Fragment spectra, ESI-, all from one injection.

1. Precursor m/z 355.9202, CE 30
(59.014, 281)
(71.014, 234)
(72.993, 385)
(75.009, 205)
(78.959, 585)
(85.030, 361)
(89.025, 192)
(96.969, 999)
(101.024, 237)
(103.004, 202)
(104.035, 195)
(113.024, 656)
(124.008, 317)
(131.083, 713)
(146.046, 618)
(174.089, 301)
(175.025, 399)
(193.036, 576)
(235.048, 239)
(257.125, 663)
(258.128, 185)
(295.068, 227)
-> Unassigned. tR 46 s.

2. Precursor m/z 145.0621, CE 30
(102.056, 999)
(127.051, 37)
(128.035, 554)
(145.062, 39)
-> [M-H]- of C5H10N2O3, probably Glutamine, NC(=O)CCC(N)C(=O)O. Class: Carboxylic acids and derivatives. Estimated probability 0.83. tR 46 s.
Annotated peaks: 102.056 C4H8NO2- | 128.035 C5H6NO3- | 145.062 C5H9N2O3- (precursor)
Possible structures for C5H10N2O3 [M-H]- (probability): Glutamine, NC(=O)CCC(N)C(=O)O: 0.83 | other: 0.17

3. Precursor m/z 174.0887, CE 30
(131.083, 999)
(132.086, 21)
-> [M-H]- of C6H13N3O3, probably Citrulline, NC(=O)NCCCC(N)C(=O)O. Class: Carboxylic acids and derivatives. Estimated probability 0.75. tR 46 s.
Annotated peaks: 131.083 C5H11N2O2-
Possible structures for C6H13N3O3 [M-H]- (probability): Citrulline, NC(=O)NCCCC(N)C(=O)O: 0.75 | other: 0.25

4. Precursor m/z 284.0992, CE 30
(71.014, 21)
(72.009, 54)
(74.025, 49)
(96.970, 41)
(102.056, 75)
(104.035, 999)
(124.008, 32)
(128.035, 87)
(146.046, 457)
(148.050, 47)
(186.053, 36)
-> Ion C9H18NO9-, likely [M-H]- of C9H19NO9; structure open. Estimated probability 0.75. tR 46 s.
Annotated peaks: 72.009 C2H2NO2- | 74.025 C2H4NO2- | 102.056 C4H8NO2- | 104.035 C3H6NO3- | 128.035 C5H6NO3- | 146.046 C5H8NO4-
Possible structures for C9H19NO9 [M-H]- (probability): O=C(O)C(CO)NC(O)C(O)C(O)C(O)C(O)CO (in silico): 0.15 | other: 0.85

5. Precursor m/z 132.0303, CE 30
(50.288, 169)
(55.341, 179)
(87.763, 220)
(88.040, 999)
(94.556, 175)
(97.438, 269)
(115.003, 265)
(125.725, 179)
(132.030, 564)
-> [M-H]- of C4H7NO4: Aspartic acid, NC(CC(=O)O)C(=O)O. Class: Carboxylic acids and derivatives. Estimated probability 0.96. tR 47 s.
Annotated peaks: 88.040 C3H6NO2- | 115.003 C4H3O4- | 132.030 C4H6NO4- (precursor)
Possible structures for C4H7NO4 [M-H]- (probability): Aspartic acid, NC(CC(=O)O)C(=O)O: 0.96 | other: 0.04

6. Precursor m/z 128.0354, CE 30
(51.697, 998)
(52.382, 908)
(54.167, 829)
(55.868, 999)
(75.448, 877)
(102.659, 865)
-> Ion formula C5H6NO3-; adduct and structure open. This ion alone may not settle the call. Some main peaks are unassigned, so the spectrum may be mixed. tR 47 s.

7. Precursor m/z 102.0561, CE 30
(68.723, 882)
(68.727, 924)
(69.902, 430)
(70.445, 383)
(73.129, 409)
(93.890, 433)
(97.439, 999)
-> Ion formula C4H8NO2-; adduct and structure open. May be an in-source fragment. Some main peaks are unassigned, so the spectrum may be mixed. tR 47 s.

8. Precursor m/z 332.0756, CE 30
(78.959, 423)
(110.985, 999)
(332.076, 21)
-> Best ion formula, uncertain: C9H19NO10P-. Estimated probability 0.89. tR 49 s.
Annotated peaks: 78.959 O3P- | 110.985 CH4O4P- | 332.076 C9H19NO10P- (precursor)
Possible structures for C8H18NO8P [M+HCOO]- (probability): COP(=O)(NC1OC(CO)C(O)C(O)C1O)OC: 0.10 | other: 0.90

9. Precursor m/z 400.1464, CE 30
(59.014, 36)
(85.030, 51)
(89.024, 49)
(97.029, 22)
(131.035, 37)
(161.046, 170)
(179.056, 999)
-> Best ion formula, uncertain: C14H26NO12-. Estimated probability 0.68. tR 49 s.
Annotated peaks: 85.030 C4H5O2- | 89.024 C3H5O3- | 161.046 C6H9O5- | 179.056 C6H11O6-

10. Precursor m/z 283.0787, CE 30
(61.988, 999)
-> Best ion formula, uncertain: C8H15N2O9-. This scan alone may not settle the call. Estimated probability 0.70. tR 50 s.

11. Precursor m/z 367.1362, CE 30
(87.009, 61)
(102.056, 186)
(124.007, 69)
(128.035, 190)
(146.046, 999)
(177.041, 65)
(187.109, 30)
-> Best ion formula, uncertain: C13H23N2O10-. This ion alone may not settle the call. Estimated probability 0.70. tR 50 s.
Annotated peaks: 87.009 C3H3O3- | 102.056 C4H8NO2- | 128.035 C5H6NO3- | 146.046 C5H8NO4- | 177.041 C6H9O6-

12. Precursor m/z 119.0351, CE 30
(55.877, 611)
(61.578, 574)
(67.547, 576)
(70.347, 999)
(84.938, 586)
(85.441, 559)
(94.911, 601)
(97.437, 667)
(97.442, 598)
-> Best ion formula, uncertain: C4H7O4-. This scan alone may not settle the call. Some main peaks are unassigned, so the spectrum may be mixed. tR 50 s.

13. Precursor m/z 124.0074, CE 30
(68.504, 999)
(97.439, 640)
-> Ion formula C2H6NO3S-; adduct and structure open. This scan alone may not settle the call. Some main peaks are unassigned, so the spectrum may be mixed. tR 52 s.

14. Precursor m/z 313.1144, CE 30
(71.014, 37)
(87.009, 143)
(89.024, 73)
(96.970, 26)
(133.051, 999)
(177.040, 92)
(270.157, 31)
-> Best ion formula, uncertain: C11H21O10-. Estimated probability 0.81. tR 53 s.
Annotated peaks: 87.009 C3H3O3- | 89.024 C3H5O3- | 133.051 C5H9O4- | 177.040 C6H9O6-

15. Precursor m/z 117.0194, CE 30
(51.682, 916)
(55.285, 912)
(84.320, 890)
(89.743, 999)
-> Ion formula C4H5O4-; adduct and structure open. This ion alone may not settle the call. Some main peaks are unassigned, so the spectrum may be mixed. tR 54 s.

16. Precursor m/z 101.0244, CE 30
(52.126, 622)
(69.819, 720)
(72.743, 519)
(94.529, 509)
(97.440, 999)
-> Ion formula C4H5O3-; adduct and structure open. May be an in-source fragment. Some main peaks are unassigned, so the spectrum may be mixed. tR 54 s.

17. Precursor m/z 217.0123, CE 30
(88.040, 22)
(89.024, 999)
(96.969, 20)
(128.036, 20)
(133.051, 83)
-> Best ion formula, uncertain: C4H10O8P-. This ion alone may not settle the call. Estimated probability 0.74. tR 54 s.
Annotated peaks: 89.024 C3H5O3-

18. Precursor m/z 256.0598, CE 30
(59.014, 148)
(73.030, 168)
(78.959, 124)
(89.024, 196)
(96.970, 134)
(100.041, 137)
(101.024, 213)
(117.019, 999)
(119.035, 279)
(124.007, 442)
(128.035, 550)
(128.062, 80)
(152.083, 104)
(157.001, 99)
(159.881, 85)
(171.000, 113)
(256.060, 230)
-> Tentatively N-acetylglucosamine, CC(=O)NC1C(O)OC(CO)C(O)C1O (C8H15NO6, [M+Cl]-). This scan alone may not settle the call. Estimated probability 0.54. tR 55 s.
Annotated peaks: 59.014 C2H3O2- | 73.030 C3H5O2- | 78.959 CClO2- | 89.024 C3H5O3- | 96.970 CH2ClO3- | 100.041 C4H6NO2- | 101.024 C4H5O3- | 117.019 C4H5O4- | 119.035 C4H7O4- | 128.035 C5H6NO3- | 256.060 C8H15ClNO6- (precursor)
Possible structures for C8H15NO6 [M+Cl]- (probability): N-acetylglucosamine, CC(=O)NC1C(O)OC(CO)C(O)C1O: 0.54 | N-Acetyl-D-Mannosamine, CC(=O)NC(C=O)C(O)C(O)C(O)CO: 0.13 | other: 0.33

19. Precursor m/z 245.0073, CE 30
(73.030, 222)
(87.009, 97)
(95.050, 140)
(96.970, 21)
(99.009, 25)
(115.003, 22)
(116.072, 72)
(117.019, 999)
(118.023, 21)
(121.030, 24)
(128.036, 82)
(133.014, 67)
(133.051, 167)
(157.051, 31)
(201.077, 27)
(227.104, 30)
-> Tentatively Mucic acid, O=C(O)C(O)C(O)C(O)C(O)C(=O)O (C6H10O8, [M+Cl]-). This ion alone may not settle the call. Estimated probability 0.64. tR 56 s.
Annotated peaks: 73.030 C3H5O2- | 87.009 C3H3O3- | 117.019 C4H5O4- | 133.014 C4H5O5- | 133.051 C5H9O4-

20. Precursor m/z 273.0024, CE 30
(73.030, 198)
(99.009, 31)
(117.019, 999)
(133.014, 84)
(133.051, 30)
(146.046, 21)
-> Candidate ion formulas, none certain: C6H10O10P- (score 0.88, explains 82%). If right, neutral C6H11O10P, [M-H]-. If C6H10O10P-: assigned ions: 133.014 C4H5O5-, 117.019 C4H5O4-, 73.030 C3H5O2-. tR 57 s.

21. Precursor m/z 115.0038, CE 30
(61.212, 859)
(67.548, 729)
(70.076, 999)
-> Ion formula C4H3O4-; adduct and structure open. This scan alone may not settle the call. Some main peaks are unassigned, so the spectrum may be mixed. tR 57 s.

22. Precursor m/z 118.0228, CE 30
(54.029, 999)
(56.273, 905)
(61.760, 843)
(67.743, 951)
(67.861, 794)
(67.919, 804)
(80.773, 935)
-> Best ion formula, uncertain: C4H5O4-. What was isolated is the M+1 isotope of that ion. tR 57 s.

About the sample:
Acquired on: Thermo Scientific Q Exactive Plus
